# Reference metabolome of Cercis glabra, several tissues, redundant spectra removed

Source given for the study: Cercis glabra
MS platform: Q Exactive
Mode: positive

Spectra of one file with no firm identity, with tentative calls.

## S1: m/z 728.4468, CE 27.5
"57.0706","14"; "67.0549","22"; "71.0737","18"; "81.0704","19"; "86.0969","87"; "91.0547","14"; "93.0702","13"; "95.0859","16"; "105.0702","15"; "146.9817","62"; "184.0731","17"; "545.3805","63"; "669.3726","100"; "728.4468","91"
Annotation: A weak lead: PC 28:2;O2, C36H68NO10P, [M+Na]+.
Annotated peaks: 57.0706 = C4H9+; 67.0549 = C5H7+; 81.0704 = C6H9+; 86.0969 = C5H12N+; 91.0547 = C7H7+; 93.0702 = C7H9+; 95.0859 = C7H11+; 105.0702 = C8H9+; 146.9817 = C2H5NaO4P+; 669.3726 = C33H59NaO10P+ (C3H9N lost); 728.4468 = C36H68NNaO10P+ (precursor)

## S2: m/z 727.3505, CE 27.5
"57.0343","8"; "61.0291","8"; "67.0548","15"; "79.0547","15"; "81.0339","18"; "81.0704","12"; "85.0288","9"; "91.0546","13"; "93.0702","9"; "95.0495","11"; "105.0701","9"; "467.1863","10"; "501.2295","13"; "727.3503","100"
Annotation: Fragments with one fitting formula: 105.0701 C8H9+, 95.0495 C6H7O+, 93.0702 C7H9+, 91.0546 C7H7+, 85.0288 C4H5O2+, 81.0704 C6H9+, 81.0339 C5H5O+, 79.0547 C6H7+, 67.0548 C5H7+, 61.0291 C2H5O2+. Often a marker: 91.0546 (benzyl or tropylium); isomers are possible. No formula scored well. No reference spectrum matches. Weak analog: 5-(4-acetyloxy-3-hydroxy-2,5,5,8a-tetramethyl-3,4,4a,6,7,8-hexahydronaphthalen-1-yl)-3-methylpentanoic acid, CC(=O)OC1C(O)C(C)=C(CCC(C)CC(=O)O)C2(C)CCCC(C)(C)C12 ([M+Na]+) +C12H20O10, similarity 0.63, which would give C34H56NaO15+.

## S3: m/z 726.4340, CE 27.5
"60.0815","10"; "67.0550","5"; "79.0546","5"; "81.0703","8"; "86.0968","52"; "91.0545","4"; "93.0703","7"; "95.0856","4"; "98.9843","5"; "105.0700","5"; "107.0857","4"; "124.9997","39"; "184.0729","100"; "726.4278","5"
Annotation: Tentative formulas, best first: C38H65NO10P+ (score 0.65, explains 100%). The first would be C38H64NO10P as [M+H]+. If C38H65NO10P+: assigned ions: 184.0729 C5H15NO4P+, 124.9997 C2H6O4P+, 107.0857 C8H11+, 105.0700 C8H9+, 98.9843 H4O4P+, 95.0856 C7H11+, 93.0703 C7H9+, 91.0545 C7H7+, 86.0968 C5H12N+, 81.0703 C6H9+, 79.0546 C6H7+, 67.0550 C5H7+, 60.0815 C3H10N+. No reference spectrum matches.

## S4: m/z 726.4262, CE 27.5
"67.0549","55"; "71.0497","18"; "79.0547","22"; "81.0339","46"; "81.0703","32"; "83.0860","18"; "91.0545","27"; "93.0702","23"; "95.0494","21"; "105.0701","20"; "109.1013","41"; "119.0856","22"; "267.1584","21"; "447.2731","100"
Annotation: Fragments with one fitting formula: 119.0856 C9H11+, 109.1013 C8H13+, 105.0701 C8H9+, 95.0494 C6H7O+, 93.0702 C7H9+, 91.0545 C7H7+, 83.0860 C6H11+, 81.0703 C6H9+, 81.0339 C5H5O+, 79.0547 C6H7+, 71.0497 C4H7O+, 67.0549 C5H7+. Often a marker: 91.0545 (benzyl or tropylium); isomers are possible. No formula scored well. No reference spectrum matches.

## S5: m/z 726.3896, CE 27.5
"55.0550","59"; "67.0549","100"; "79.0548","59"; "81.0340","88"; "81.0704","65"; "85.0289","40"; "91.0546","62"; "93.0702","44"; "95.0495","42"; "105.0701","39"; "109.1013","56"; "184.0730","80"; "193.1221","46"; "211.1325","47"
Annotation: Fragments with one fitting formula: 109.1013 C8H13+, 105.0701 C8H9+, 95.0495 C6H7O+, 93.0702 C7H9+, 91.0546 C7H7+, 85.0289 C4H5O2+, 81.0704 C6H9+, 81.0340 C5H5O+, 79.0548 C6H7+, 67.0549 C5H7+. Often a marker: 91.0546 (benzyl or tropylium); isomers are possible. No formula scored well. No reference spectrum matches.

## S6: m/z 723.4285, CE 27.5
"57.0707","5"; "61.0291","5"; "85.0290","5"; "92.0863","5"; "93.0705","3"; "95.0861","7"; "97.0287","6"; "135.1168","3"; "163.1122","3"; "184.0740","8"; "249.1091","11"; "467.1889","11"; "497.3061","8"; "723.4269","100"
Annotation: Fragments with one fitting formula: 163.1122 C11H15O+, 135.1168 C10H15+, 97.0287 C5H5O2+, 95.0861 C7H11+, 93.0705 C7H9+, 85.0290 C4H5O2+, 61.0291 C2H5O2+. No formula scored well. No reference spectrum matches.

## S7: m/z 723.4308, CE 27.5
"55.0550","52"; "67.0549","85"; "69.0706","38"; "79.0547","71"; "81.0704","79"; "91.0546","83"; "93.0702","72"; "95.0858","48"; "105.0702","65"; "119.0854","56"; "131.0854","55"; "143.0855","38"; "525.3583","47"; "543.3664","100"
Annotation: Losses from the precursor: C6H12O6 to 543.3664. Tentative formulas, best first: C39H63O12+ (score 0.62, explains 95%). The first would be C39H62O12 as [M+H]+. If C39H63O12+: fragments: 543.3664 C33H51O6+, 525.3583 C33H49O5+, 143.0855 C11H11+, 131.0854 C10H11+, 119.0854 C9H11+, 105.0702 C8H9+, 95.0858 C7H11+, 93.0702 C7H9+, 91.0546 C7H7+, 81.0704 C6H9+, 79.0547 C6H7+, 69.0706 C5H9+, 67.0549 C5H7+, 55.0550 C4H7+. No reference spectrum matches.

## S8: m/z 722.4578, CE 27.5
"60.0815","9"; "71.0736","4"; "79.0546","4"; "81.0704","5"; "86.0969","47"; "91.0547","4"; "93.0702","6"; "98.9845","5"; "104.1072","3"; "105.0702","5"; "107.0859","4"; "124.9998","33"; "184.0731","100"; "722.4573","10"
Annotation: A weak lead: PC 28:2;O3, C36H68NO11P, [M+H]+.
Annotated peaks: 60.0815 = C3H10N+; 79.0546 = C6H7+; 81.0704 = C6H9+; 86.0969 = C5H12N+; 91.0547 = C7H7+; 93.0702 = C7H9+; 98.9845 = H4O4P+; 105.0702 = C8H9+; 124.9998 = C2H6O4P+; 184.0731 = C5H15NO4P+; 722.4573 = C36H69NO11P+ (precursor)

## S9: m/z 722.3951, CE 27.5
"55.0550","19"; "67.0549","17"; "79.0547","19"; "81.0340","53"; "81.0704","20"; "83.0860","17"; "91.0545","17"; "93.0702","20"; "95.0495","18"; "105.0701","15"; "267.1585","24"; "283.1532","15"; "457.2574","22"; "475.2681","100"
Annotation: Tentative composition C34H60NO15+.
Annotated peaks: 55.0550 = C4H7+; 67.0549 = C5H7+; 79.0547 = C6H7+; 81.0340 = C5H5O+; 81.0704 = C6H9+; 83.0860 = C6H11+; 91.0545 = C7H7+; 93.0702 = C7H9+; 95.0495 = C6H7O+; 105.0701 = C8H9+; 267.1585 = C15H23O4+; 283.1532 = C15H23O5+

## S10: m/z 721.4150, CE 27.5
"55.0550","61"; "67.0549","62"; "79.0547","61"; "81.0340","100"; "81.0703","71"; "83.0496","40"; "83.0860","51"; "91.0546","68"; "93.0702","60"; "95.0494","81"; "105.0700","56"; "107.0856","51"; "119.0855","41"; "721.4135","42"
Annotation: Likely formula C39H60O12 ([M+H]+, ion C39H61O12+).
Annotated peaks: 55.0550 = C4H7+; 67.0549 = C5H7+; 79.0547 = C6H7+; 81.0340 = C5H5O+; 81.0703 = C6H9+; 83.0496 = C5H7O+; 83.0860 = C6H11+; 91.0546 = C7H7+; 93.0702 = C7H9+; 95.0494 = C6H7O+; 105.0700 = C8H9+; 107.0856 = C8H11+; 119.0855 = C9H11+; 721.4135 = C39H61O12+ (precursor)

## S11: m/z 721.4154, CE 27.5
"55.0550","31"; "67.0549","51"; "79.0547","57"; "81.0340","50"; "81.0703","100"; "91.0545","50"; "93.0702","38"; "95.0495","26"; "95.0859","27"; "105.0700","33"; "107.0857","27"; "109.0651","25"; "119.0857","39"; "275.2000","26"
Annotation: Likely formula C39H60O12 ([M+H]+, ion C39H61O12+).
Annotated peaks: 55.0550 = C4H7+; 67.0549 = C5H7+; 79.0547 = C6H7+; 81.0340 = C5H5O+; 81.0703 = C6H9+; 91.0545 = C7H7+; 93.0702 = C7H9+; 95.0495 = C6H7O+; 95.0859 = C7H11+; 105.0700 = C8H9+; 107.0857 = C8H11+; 109.0651 = C7H9O+; 119.0857 = C9H11+; 275.2000 = C18H27O2+

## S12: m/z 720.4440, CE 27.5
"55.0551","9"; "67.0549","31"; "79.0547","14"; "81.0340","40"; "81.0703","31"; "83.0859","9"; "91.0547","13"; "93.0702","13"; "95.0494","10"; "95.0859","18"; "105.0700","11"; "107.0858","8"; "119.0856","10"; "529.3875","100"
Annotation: Tentative formulas, best first: C36H67NO11P+ (score 0.53, explains 96%). If C36H67NO11P+: main product ions: 119.0856 C9H11+, 107.0858 C8H11+, 105.0700 C8H9+, 95.0859 C7H11+, 95.0494 C6H7O+, 93.0702 C7H9+, 91.0547 C7H7+, 83.0859 C6H11+, 81.0703 C6H9+, 81.0340 C5H5O+, 79.0547 C6H7+, 67.0549 C5H7+, 55.0551 C4H7+. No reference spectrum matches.

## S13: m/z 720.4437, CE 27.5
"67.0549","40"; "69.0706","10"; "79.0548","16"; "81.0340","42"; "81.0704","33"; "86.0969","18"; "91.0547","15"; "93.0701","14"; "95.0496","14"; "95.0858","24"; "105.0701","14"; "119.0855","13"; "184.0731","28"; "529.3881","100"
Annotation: Tentative formulas, best first: C36H67NO11P+ (score 0.58, explains 96%). If C36H67NO11P+: peaks explained: 184.0731 C5H15NO4P+, 119.0855 C9H11+, 105.0701 C8H9+, 95.0858 C7H11+, 95.0496 C6H7O+, 93.0701 C7H9+, 91.0547 C7H7+, 86.0969 C5H12N+, 81.0704 C6H9+, 81.0340 C5H5O+, 79.0548 C6H7+, 69.0706 C5H9+, 67.0549 C5H7+. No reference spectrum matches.

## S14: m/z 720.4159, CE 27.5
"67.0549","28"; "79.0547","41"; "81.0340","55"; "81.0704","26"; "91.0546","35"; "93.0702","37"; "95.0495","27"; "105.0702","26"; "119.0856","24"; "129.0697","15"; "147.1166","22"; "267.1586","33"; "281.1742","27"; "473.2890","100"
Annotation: Tentative composition C35H62NO14+.
Annotated peaks: 67.0549 = C5H7+; 79.0547 = C6H7+; 81.0340 = C5H5O+; 81.0704 = C6H9+; 91.0546 = C7H7+; 93.0702 = C7H9+; 95.0495 = C6H7O+; 105.0702 = C8H9+; 119.0856 = C9H11+; 129.0697 = C10H9+; 147.1166 = C11H15+; 267.1586 = C15H23O4+; 281.1742 = C16H25O4+

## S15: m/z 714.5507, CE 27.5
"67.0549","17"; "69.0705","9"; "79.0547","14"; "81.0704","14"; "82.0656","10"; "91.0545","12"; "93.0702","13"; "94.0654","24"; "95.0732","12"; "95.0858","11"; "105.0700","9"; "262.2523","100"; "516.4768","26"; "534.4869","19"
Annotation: A weak lead: HexCer 34:2;O3, C40H75NO9, [M+H]+.
Annotated peaks: 67.0549 = C5H7+; 69.0705 = C5H9+; 79.0547 = C6H7+; 81.0704 = C6H9+; 82.0656 = C5H8N+; 91.0545 = C7H7+; 93.0702 = C7H9+; 94.0654 = C6H8N+; 95.0858 = C7H11+; 105.0700 = C8H9+; 262.2523 = C18H32N+; 516.4768 = C34H62NO2+; 534.4869 = C34H64NO3+

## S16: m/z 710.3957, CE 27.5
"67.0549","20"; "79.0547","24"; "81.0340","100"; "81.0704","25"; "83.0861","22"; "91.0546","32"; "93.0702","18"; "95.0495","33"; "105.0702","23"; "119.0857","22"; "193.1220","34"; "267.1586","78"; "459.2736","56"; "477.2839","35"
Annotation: Fragments with one fitting formula: 119.0857 C9H11+, 105.0702 C8H9+, 95.0495 C6H7O+, 93.0702 C7H9+, 91.0546 C7H7+, 83.0861 C6H11+, 81.0704 C6H9+, 81.0340 C5H5O+, 79.0547 C6H7+, 67.0549 C5H7+. Often a marker: 91.0546 (benzyl or tropylium); isomers are possible. No formula scored well. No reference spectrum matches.

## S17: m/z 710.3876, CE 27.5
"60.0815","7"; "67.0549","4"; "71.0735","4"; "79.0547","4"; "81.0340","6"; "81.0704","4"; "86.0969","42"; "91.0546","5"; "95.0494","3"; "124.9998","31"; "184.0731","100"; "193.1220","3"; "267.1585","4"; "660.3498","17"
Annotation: Tentative formulas, best first: C33H61NO13P+ (score 0.56, explains 100%); C38H57NNaO10+ (score 0.19, explains 100%). If C33H61NO13P+: peaks explained: 660.3498 C32H55NO11P+, 184.0731 C5H15NO4P+, 124.9998 C2H6O4P+, 91.0546 C7H7+, 86.0969 C5H12N+, 81.0340 C5H5O+, 60.0815 C3H10N+. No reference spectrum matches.

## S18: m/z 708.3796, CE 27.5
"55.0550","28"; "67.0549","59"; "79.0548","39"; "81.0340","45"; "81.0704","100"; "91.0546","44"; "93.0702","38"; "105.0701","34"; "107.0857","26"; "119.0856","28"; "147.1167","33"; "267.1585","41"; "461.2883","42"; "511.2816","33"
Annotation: Likely formula C33H54O15 ([M+NH4]+, ion C33H58NO15+).
Annotated peaks: 55.0550 = C4H7+; 67.0549 = C5H7+; 79.0548 = C6H7+; 81.0340 = C5H5O+; 81.0704 = C6H9+; 91.0546 = C7H7+; 93.0702 = C7H9+; 105.0701 = C8H9+; 107.0857 = C8H11+; 119.0856 = C9H11+; 147.1167 = C11H15+; 267.1585 = C15H23O4+

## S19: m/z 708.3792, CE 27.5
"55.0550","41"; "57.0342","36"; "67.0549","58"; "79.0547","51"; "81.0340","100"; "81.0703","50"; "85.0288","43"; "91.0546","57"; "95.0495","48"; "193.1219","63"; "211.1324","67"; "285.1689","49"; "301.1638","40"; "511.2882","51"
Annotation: Likely formula C33H54O15 ([M+NH4]+, ion C33H58NO15+).
Annotated peaks: 55.0550 = C4H7+; 57.0342 = C3H5O+; 67.0549 = C5H7+; 79.0547 = C6H7+; 81.0340 = C5H5O+; 81.0703 = C6H9+; 85.0288 = C4H5O2+; 91.0546 = C7H7+; 95.0495 = C6H7O+; 193.1219 = C12H17O2+; 211.1324 = C12H19O3+; 285.1689 = C15H25O5+; 301.1638 = C15H25O6+

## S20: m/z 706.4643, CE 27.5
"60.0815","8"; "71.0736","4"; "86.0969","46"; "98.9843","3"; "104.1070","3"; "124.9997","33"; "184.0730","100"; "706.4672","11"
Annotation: The ion is C36H69NO10P+. Likely class: Glycerophospholipids.
Annotated peaks: 60.0815 = C3H10N+; 86.0969 = C5H12N+; 124.9997 = C2H6O4P+; 184.0730 = C5H15NO4P+; 706.4672 = C36H69NO10P+ (precursor)

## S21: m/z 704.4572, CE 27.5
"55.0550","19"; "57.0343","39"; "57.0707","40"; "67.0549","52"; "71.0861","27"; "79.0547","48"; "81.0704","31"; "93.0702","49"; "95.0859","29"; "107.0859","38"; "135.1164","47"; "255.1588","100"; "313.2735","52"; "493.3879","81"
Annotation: Tentative formulas, best first: C36H66NO12+ (score 0.53, explains 95%). The first would be C36H62O12 as [M+NH4]+. If C36H66NO12+: peaks explained: 493.3879 C30H53O5+, 313.2735 C19H37O3+, 255.1588 C14H23O4+, 135.1164 C10H15+, 107.0859 C8H11+, 95.0859 C7H11+, 93.0702 C7H9+, 81.0704 C6H9+, 79.0547 C6H7+, 71.0861 C5H11+, 67.0549 C5H7+, 57.0707 C4H9+, 57.0343 C3H5O+, 55.0550 C4H7+. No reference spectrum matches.

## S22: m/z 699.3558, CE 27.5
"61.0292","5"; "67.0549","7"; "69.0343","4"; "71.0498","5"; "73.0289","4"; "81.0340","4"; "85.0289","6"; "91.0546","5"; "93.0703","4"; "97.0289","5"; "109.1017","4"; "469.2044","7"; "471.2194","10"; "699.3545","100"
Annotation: Tentative composition C33H56NaO14+.
Annotated peaks: 61.0292 = C2H5O2+; 67.0549 = C5H7+; 69.0343 = C4H5O+; 71.0498 = C4H7O+; 73.0289 = C3H5O2+; 81.0340 = C5H5O+; 85.0289 = C4H5O2+; 91.0546 = C7H7+; 93.0703 = C7H9+; 97.0289 = C5H5O2+; 109.1017 = C8H13+; 469.2044 = C21H34NaO10+; 471.2194 = C21H36NaO10+; 699.3545 = C33H56NaO14+ (precursor)

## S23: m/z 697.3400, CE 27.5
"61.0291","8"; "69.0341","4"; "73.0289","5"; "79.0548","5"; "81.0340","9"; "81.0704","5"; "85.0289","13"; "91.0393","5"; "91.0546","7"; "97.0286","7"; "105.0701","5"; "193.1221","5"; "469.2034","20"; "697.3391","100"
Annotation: A weak lead: MGDG 24:4;O4, C33H54O14, [M+Na]+.
Annotated peaks: 61.0291 = C2H5O2+; 69.0341 = C4H5O+; 73.0289 = C3H5O2+; 79.0548 = C6H7+; 81.0340 = C5H5O+; 81.0704 = C6H9+; 85.0289 = C4H5O2+; 91.0393 = C3H7O3+; 91.0546 = C7H7+; 97.0286 = C5H5O2+; 105.0701 = C8H9+; 193.1221 = C12H17O2+; 469.2034 = C21H34NaO10+; 697.3391 = C33H54NaO14+ (precursor)

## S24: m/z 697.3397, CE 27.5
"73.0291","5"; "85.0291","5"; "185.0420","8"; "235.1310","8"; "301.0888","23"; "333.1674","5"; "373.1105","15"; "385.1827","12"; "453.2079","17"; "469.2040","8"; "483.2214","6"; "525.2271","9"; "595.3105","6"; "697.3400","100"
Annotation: Tentative composition C33H54NaO14+.
Annotated peaks: 73.0291 = C3H5O2+; 85.0291 = C4H5O2+; 185.0420 = C6H10NaO5+; 235.1310 = C12H20NaO3+; 301.0888 = C11H18NaO8+; 333.1674 = C17H26NaO5+; 373.1105 = C14H22NaO10+; 385.1827 = C17H30NaO8+; 453.2079 = C21H34NaO9+; 469.2040 = C21H34NaO10+; 697.3400 = C33H54NaO14+ (precursor)

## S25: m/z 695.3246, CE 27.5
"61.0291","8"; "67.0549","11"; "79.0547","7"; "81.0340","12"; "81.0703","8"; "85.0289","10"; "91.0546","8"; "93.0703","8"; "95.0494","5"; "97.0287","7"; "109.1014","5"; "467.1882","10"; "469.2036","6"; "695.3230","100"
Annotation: Fragments with one fitting formula: 109.1014 C8H13+, 97.0287 C5H5O2+, 95.0494 C6H7O+, 93.0703 C7H9+, 91.0546 C7H7+, 85.0289 C4H5O2+, 81.0703 C6H9+, 81.0340 C5H5O+, 79.0547 C6H7+, 67.0549 C5H7+, 61.0291 C2H5O2+. Often a marker: 91.0546 (benzyl or tropylium); isomers are possible. No formula scored well. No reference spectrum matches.

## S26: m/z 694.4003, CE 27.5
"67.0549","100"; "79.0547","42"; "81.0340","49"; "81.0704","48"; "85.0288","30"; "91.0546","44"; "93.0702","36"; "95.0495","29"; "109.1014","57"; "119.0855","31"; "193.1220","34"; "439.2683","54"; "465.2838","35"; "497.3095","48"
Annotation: A weak lead: MGDG 24:3;O4, C33H56O14, [M+NH4]+.
Annotated peaks: 67.0549 = C5H7+; 79.0547 = C6H7+; 81.0340 = C5H5O+; 81.0704 = C6H9+; 85.0288 = C4H5O2+; 91.0546 = C7H7+; 93.0702 = C7H9+; 95.0495 = C6H7O+; 109.1014 = C8H13+; 119.0855 = C9H11+; 193.1220 = C12H17O2+; 439.2683 = C24H39O7+; 497.3095 = C27H45O8+

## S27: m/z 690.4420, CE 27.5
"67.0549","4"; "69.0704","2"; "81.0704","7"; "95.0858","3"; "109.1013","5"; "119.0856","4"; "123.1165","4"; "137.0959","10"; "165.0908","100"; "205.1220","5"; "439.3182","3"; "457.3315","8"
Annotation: Tentative composition C35H64NO12+.
Annotated peaks: 81.0704 = C6H9+; 109.1013 = C8H13+; 137.0959 = C9H13O+; 165.0908 = C10H13O2+; 205.1220 = C13H17O2+

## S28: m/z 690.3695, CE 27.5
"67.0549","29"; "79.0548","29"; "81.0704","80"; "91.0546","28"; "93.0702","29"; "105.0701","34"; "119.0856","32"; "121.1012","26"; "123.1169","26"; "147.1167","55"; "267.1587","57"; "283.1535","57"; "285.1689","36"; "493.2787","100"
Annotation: A weak lead: MGDG 24:5;O4, C33H52O14, [M+NH4]+.
Annotated peaks: 67.0549 = C5H7+; 79.0548 = C6H7+; 81.0704 = C6H9+; 91.0546 = C7H7+; 93.0702 = C7H9+; 105.0701 = C8H9+; 119.0856 = C9H11+; 121.1012 = C9H13+; 123.1169 = C9H15+; 147.1167 = C11H15+; 267.1587 = C15H23O4+; 283.1535 = C15H23O5+; 285.1689 = C15H25O5+; 493.2787 = C27H41O8+

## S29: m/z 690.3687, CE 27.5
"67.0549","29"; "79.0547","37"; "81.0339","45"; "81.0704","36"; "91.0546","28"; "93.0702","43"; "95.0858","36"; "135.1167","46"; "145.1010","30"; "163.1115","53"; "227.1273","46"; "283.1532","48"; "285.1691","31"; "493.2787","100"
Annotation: A weak lead: MGDG 24:5;O4, C33H52O14, [M+NH4]+.
Annotated peaks: 67.0549 = C5H7+; 79.0547 = C6H7+; 81.0339 = C5H5O+; 81.0704 = C6H9+; 91.0546 = C7H7+; 93.0702 = C7H9+; 95.0858 = C7H11+; 135.1167 = C10H15+; 145.1010 = C11H13+; 163.1115 = C11H15O+; 227.1273 = C12H19O4+; 283.1532 = C15H23O5+; 285.1691 = C15H25O5+; 493.2787 = C27H41O8+
